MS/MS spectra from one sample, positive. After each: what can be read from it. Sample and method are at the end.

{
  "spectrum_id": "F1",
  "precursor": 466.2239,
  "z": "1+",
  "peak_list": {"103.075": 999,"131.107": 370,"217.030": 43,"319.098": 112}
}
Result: By mass alone: 131.107 C7H15O2+, 103.075 C5H11O2+. Formula candidates: C22H37NNaO6S+ 0.14. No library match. RT 8.8 min.

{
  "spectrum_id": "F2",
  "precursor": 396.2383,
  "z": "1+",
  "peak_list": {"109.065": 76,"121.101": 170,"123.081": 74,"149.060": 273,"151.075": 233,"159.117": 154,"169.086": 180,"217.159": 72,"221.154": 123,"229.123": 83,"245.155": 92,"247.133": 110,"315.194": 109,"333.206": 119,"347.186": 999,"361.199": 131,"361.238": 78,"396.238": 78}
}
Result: C21H34NO6+; most likely C21H30O6 as [M+NH4]+. No structure assigned. RT 8.8 min.
Peak formulas, by exact mass: 109.065: C7H9O+ | 121.101: C9H13+ | 123.081: C8H11O+ | 149.060: C9H9O2+ | 151.075: C9H11O2+ | 159.117: C12H15+ | 169.086: C9H13O3+ | 217.159: C15H21O+ | 221.154: C14H21O2+ | 247.133: C15H19O3+ | 333.206: C20H29O4+ (CH5NO2 lost) | 347.186: C20H27O5+ (CH7NO lost) | 396.238: C21H34NO6+ precursor

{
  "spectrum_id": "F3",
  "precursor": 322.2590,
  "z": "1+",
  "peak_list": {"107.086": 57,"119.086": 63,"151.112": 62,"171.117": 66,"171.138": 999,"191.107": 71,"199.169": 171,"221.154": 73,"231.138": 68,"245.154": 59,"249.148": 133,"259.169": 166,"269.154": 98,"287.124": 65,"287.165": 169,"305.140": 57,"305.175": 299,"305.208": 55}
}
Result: [M+NH4]+ of C16H32O5; a weak lead is 2-[2-(2-ethoxyethoxy)ethoxy]ethyl octanoate, CCCCCCCC(=O)OCCOCCOCCOCC or something close to it. RT 8.8 min.
Peak formulas, by exact mass: 107.086: C8H11+ | 119.086: C9H11+ | 151.112: C10H15O+ | 171.117: C13H15+ | 171.138: C10H19O2+
Possible structures for C16H32O5 [M+NH4]+ (probability): 2-[2-(2-ethoxyethoxy)ethoxy]ethyl octanoate, CCCCCCCC(=O)OCCOCCOCCOCC: 33% | 2-[2-(2-hydroxyethoxy)ethoxy]ethyl decanoate, CCCCCCCCCC(=O)OCCOCCOCCO: 4% | 2-[2-(2-ethoxyethoxy)ethoxy]ethyl 2-ethylhexanoate, CCCCC(CC)C(=O)OCCOCCOCCOCC: 4% | none of these: 59%

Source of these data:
Source given for the study: environmental samples
Acquired on: Q Exactive
Material: reef water dissolved organic matter
Setting: coral reef
Project: Moorea2021 Diel PearlJam Recharge
